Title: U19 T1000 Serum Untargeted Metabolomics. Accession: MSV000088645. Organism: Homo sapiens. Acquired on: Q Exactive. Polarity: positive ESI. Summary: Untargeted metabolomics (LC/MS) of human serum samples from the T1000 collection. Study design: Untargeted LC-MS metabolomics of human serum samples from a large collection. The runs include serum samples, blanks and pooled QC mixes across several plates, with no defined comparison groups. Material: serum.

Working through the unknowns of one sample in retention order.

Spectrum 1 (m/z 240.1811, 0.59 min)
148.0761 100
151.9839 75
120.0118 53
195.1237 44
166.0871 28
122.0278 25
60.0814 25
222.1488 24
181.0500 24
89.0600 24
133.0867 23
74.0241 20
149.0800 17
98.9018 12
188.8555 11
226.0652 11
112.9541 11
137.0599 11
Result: Best ion formula, uncertain: C10H26NO5+. This scan alone may not settle the call.

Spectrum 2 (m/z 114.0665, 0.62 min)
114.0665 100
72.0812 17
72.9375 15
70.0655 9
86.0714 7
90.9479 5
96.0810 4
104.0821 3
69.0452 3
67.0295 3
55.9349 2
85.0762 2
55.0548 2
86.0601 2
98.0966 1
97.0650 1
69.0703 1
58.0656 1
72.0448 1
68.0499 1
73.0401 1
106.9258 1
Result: Best ion formula, uncertain: C4H8N3O+.

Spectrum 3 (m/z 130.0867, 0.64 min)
71.0495 100 C4H7O+ (loss of C2H5NO)
98.0602 81 C5H8NO+ (loss of CH4O)
84.0446 44 C4H6NO+ (loss of C2H6O)
56.0501 32 C3H6N+ (loss of C3H6O2)
130.0867 29 C6H12NO2+ precursor
88.9528 25
84.0810 19 C5H10N+ (loss of CH2O2)
87.0042 18
86.0965 13 C5H12N+ (loss of CO2)
113.9640 12
97.0078 11
70.0656 10 C4H8N+ (loss of C2H4O2)
55.0184 9 C3H3O+ (loss of C3H9NO)
107.9507 7
89.9399 6
102.0221 6
71.9297 6
90.0551 6 C3H8NO2+ (loss of C3H4)
72.9375 5
90.9034 5
120.0240 5
107.0011 5
Result: Likely formula C6H11NO2 ([M+H]+, ion C6H12NO2+). Confidence 0.75.

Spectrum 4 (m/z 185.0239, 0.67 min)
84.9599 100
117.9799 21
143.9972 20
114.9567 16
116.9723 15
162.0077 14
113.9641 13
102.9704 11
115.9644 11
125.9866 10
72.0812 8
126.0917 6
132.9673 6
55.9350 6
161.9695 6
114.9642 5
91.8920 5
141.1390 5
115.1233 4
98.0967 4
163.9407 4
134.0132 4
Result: Reads as inorganic or metal-containing ion. Confidence 0.80.

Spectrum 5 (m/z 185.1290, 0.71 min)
126.0917 100 C7H12NO+ (loss of C2H5NO)
125.1077 25 C7H13N2+ (loss of C2H4O2)
185.1290 20 C9H17N2O2+ precursor
84.9599 14
143.1183 12 C7H15N2O+ (loss of C2H2O)
127.0949 7
100.0758 6 C5H10NO+ (loss of C4H7NO)
98.0602 5 C5H8NO+ (loss of C4H9NO)
117.9799 4
143.9974 2
114.9566 2
Result: [M+H]+ of C9H16N2O2; best candidate, uncertain: N-[3-(2-oxopyrrolidin-1-yl)propyl]acetamide, CC(=O)NCCCN1CCCC1=O. Confidence 0.51.
Structure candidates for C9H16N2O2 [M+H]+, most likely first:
0.51 N-[3-(2-oxopyrrolidin-1-yl)propyl]acetamide, CC(=O)NCCCN1CCCC1=O
0.49 something else

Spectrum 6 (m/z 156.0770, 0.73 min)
110.0715 100 C5H8N3+ histidine immonium
156.0768 34 C6H10N3O2+ precursor
125.0030 28
106.9921 25
86.0968 12
111.9688 12
111.0751 11
97.0081 11
126.9561 10
72.0813 10 C4H10N+ (loss of C2N2O2)
97.0651 9
113.1078 9
69.0704 8 C5H9+ (loss of CHN3O2)
113.9641 6
53.9397 6
133.9503 6
114.0917 6
109.1016 4
95.0607 4 C5H7N2+ (loss of CH3NO2)
109.9857 4
138.0920 4
59.0887 3
Result: [M+H]+ of C6H9N3O2, probably histidine, NC(Cc1c[nH]cn1)C(=O)O. Class: Carboxylic acids and derivatives. Confidence 0.90.
Structure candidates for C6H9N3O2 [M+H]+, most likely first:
0.90 histidine, NC(Cc1c[nH]cn1)C(=O)O
0.10 something else

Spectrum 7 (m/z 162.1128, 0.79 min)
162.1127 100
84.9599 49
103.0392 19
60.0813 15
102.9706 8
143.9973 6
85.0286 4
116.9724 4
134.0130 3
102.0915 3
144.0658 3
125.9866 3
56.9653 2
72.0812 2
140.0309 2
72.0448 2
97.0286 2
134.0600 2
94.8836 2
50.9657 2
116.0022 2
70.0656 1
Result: Composition C7H16NO3+; not identified further.

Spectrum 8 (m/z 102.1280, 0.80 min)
102.1280 100 C6H16N+ precursor
74.0968 15 C4H12N+ (loss of C2H4)
57.0704 9 C4H9+ (loss of C2H7N)
84.9599 8
58.0656 4 C3H8N+ (loss of C3H8)
56.9653 3
84.0810 3
60.0449 2
72.0812 2 C4H10N+ (loss of C2H6)
85.0650 1
85.0286 1
60.0561 1
74.0604 1
79.0182 1
56.0500 1
67.0547 1
Result: Likely formula C6H15N ([M+H]+, ion C6H16N+). Confidence 0.82.
Structure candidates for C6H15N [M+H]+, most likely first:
0.60 Triethylamine, CCN(CC)CC
0.40 something else

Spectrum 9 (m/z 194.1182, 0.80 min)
194.1182 100 C11H16NO2+ precursor
135.0444 42 C8H7O2+ (loss of C3H9N)
121.0288 30 C7H5O2+ (loss of C4H11N)
58.0657 15 C3H8N+
89.0597 10
120.0449 10 C7H6NO+ (loss of C4H10O)
131.9512 6
177.1028 5
149.0601 4 C9H9O2+ (loss of C2H7N)
149.9620 4
172.9782 4
130.0172 4
170.9735 3
91.8908 3
109.9590 3
88.0075 3
176.1742 3
88.8746 3
70.1032 2
58.0041 2
Result: Best ion formula, uncertain: C11H16NO2+. Confidence 0.64.
Structure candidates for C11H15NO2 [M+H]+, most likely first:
0.07 3-(dimethylamino)-1-(4-hydroxyphenyl)propan-1-one, CN(C)CCC(=O)c1ccc(O)cc1
0.05 3,4-Methylenedioxy-N-methylamphetamine (MDMA), CNC(C)Cc1ccc2c(c1)OCO2
0.88 something else

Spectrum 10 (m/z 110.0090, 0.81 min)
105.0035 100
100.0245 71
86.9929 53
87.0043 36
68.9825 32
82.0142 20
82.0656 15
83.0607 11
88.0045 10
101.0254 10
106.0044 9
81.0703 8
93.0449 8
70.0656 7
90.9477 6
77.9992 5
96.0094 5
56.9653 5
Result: Probably not a sample metabolite as such: magnesium adduct ion, MgC3H4NO2+. Confidence 0.88.

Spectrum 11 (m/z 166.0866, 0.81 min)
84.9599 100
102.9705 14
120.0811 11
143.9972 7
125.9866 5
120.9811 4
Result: Composition C9H12NO2+; not identified further. Much of the strong signal is not assigned to this ion.

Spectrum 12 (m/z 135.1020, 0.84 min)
73.0651 100 C4H9O+ (loss of C2H6O2)
91.0543 16
89.0598 15 C4H9O2+ (loss of C2H6O)
90.9478 13
55.9349 11
74.0684 6
117.0917 5 C6H13O2+ (loss of H2O)
59.0496 4 C3H7O+ (loss of C3H8O2)
118.1286 4
102.8479 4
98.0103 4
92.0189 4
131.1649 4
Result: [M+H]+ of C6H14O3, probably 2-(2-Ethoxyethoxy)ethanol, CCOCCOCCO. Confidence 0.81.
Structure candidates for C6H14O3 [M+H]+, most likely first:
0.81 2-(2-Ethoxyethoxy)ethanol, CCOCCOCCO
0.19 something else

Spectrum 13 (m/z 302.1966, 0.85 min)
102.0916 100 C5H12NO+
302.1967 66 C15H28NO5+ precursor
123.1172 21 C9H15+
103.0949 10
62.0606 6 C2H8NO+
85.0286 5 C4H5O2+
69.0703 5 C5H9+
81.0701 5 C6H9+
97.0136 4 CH5O5+
51.8954 4
184.1796 4
57.9624 4
60.0690 4
63.9093 4
53.9648 4
52.9012 3
Result: [M+H]+ of C15H27NO5; best candidate, uncertain: CC1(C)CC(OC(=O)CCC(=O)O)CC(C)(C)N1CCO. Confidence 0.62.
Structure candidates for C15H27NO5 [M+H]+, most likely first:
0.62 CC1(C)CC(OC(=O)CCC(=O)O)CC(C)(C)N1CCO
0.05 CC1(C)CC(O)CC(C)(C)N1CCOC(=O)CCC(=O)O
0.04 CCON1C(C)(C)CC(OC(=O)CCC(=O)O)CC1(C)C
0.03 CC(O)N1C(C)(C)CC(OC(=O)CCC(=O)O)CC1(C)C
0.26 something else

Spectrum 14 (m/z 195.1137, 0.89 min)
195.1135 100 C10H15N2O2+ precursor
70.0655 42 C4H8N+
135.0444 23 C8H7O2+ (loss of C2H8N2)
121.0289 17 C7H5O2+ (loss of C3H10N2)
98.0603 13 C5H8NO+ (loss of C5H7NO)
179.0705 8
137.0601 8 C8H9O2+ (loss of C2H6N2)
58.0657 7 C3H8N+
150.0916 5 C9H12NO+ (loss of CH3NO)
89.0598 5
172.9781 5
125.9647 4
136.0478 3
107.0493 3 C7H7O+ (loss of C3H8N2O)
131.9515 3
71.0689 3
149.9619 2
73.0289 2 C3H5O2+
83.9301 2
188.2390 2
154.9672 2
80.9482 2
Result: Tentatively O=C1C2CCCN2C(=O)C2CCCN12 or a related isomer (C10H14N2O2, [M+H]+). Confidence 0.59.
Structure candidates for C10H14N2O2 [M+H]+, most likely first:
0.59 O=C1C2CCCN2C(=O)C2CCCN12
0.03 C=CCC1NC(=O)C2CCCN2C1=O
0.38 something else

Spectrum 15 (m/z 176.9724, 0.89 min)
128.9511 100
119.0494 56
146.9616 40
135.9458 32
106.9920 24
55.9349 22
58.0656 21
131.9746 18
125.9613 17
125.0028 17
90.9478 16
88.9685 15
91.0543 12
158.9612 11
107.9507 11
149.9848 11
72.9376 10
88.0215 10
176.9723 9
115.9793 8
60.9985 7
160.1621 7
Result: Reads as inorganic or metal-containing ion. Confidence 0.80.

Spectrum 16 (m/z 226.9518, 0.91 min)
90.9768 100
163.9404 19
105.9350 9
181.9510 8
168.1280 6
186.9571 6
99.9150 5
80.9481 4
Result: Reads as inorganic or metal-containing ion. Confidence 0.80.

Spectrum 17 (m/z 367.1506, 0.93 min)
229.0975 100 C13H13N2O2+
188.0710 84 C11H10NO2+
332.1133 44 C17H18NO6+ (loss of H2O + NH3)
156.0810 41 C11H10N+
146.0603 36 C9H8NO+
349.1404 34 C17H21N2O6+ (loss of H2O)
144.0812 31 C10H10N+
218.0662 21 C8H12NO6+
276.1237 19 C15H18NO4+ (loss of C2H5NO3)
132.0812 18 C9H10N+
202.0870 16 C12H12NO2+
258.1124 16 C15H16NO3+
130.0656 16 C9H8N+
230.0814 15 C13H12NO3+
189.0743 14
333.1166 14
230.1006 13
168.0811 11 C12H10N+
170.0605 10 C11H8NO+
331.1296 10 C17H19N2O5+ (loss of 2 H2O)
183.0922 9 C12H11N2+
350.1422 9
Result: [M+H]+ of C17H22N2O7; probably 1-beta-D-Glucopyranosyl-L-tryptophan, NC(Cc1cn(C2OC(CO)C(O)C(O)C2O)c2ccccc12)C(=O)O or a near isomer. Confidence 0.84.
Structure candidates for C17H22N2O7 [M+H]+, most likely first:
0.30 Tryptophan 2-C-mannoside, NC(Cc1c(C2OC(CO)C(O)C(O)C2O)[nH]c2ccccc12)C(=O)O
0.22 1-beta-D-Glucopyranosyl-L-tryptophan, NC(Cc1cn(C2OC(CO)C(O)C(O)C2O)c2ccccc12)C(=O)O
0.03 O=C(O)C1Cc2c([nH]c3ccccc23)C(C(O)C(O)C(O)C(O)CO)N1
0.45 something else

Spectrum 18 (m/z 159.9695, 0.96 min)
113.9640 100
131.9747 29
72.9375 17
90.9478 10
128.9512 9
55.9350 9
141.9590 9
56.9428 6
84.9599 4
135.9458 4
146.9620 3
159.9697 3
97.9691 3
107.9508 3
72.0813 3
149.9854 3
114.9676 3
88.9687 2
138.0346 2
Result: Reads as inorganic or metal-containing ion. Confidence 0.80.

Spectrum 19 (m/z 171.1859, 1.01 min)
100.1122 100 C6H14N+ (loss of C4H9N)
130.9669 30
148.9774 29
142.1468 25
84.9599 17
88.9527 14
89.9400 10
171.1859 10 C10H23N2+ precursor
72.0811 9 C4H10N+ (loss of C6H13N)
113.1076 8 C6H13N2+ (loss of C4H10)
149.9407 8
101.1155 7
89.0712 7
128.1439 7 C8H18N+ (loss of C2H5N)
72.0448 6
86.0966 6 C5H12N+ (loss of C5H11N)
149.9621 5
125.9614 5
111.0444 5
107.9506 5
131.9304 4
97.0647 4
Result: Likely formula C10H22N2 ([M+H]+, ion C10H23N2+). Confidence 0.86.
Structure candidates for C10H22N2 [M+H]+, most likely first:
0.17 N,N,N',N'-tetraethylethene-1,2-diamine, CCN(C=CN(CC)CC)CC
0.83 something else

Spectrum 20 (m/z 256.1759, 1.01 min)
89.0599 100 C4H9O2+
133.0862 83 C6H13O3+
239.1491 75 C10H23O6+ (loss of NH3)
216.9516 9
148.9260 9
232.9288 8
134.0896 8
130.9532 7
102.0231 6
140.0691 6
61.8909 5
Result: [M+NH4]+ of C10H22O6, probably pentaethylene glycol, OCCOCCOCCOCCOCCO. Confidence 0.89.
Structure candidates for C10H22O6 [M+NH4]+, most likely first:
0.89 pentaethylene glycol, OCCOCCOCCOCCOCCO
0.11 something else

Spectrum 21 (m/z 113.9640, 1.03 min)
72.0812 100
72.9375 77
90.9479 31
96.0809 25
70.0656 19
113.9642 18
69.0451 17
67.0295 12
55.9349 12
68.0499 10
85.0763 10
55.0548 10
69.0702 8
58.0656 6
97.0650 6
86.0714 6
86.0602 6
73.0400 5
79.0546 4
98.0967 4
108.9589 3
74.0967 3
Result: Probably not a sample metabolite as such: iron adduct ion, FeC2H4NO+. This scan alone may not settle the call. Confidence 0.95.

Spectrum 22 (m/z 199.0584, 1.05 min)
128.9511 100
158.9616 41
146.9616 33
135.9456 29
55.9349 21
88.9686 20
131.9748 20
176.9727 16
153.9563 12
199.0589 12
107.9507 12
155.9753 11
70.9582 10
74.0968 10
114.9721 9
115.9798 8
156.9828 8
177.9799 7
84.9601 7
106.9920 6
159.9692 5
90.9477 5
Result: Reads as inorganic or metal-containing ion. Confidence 0.80.
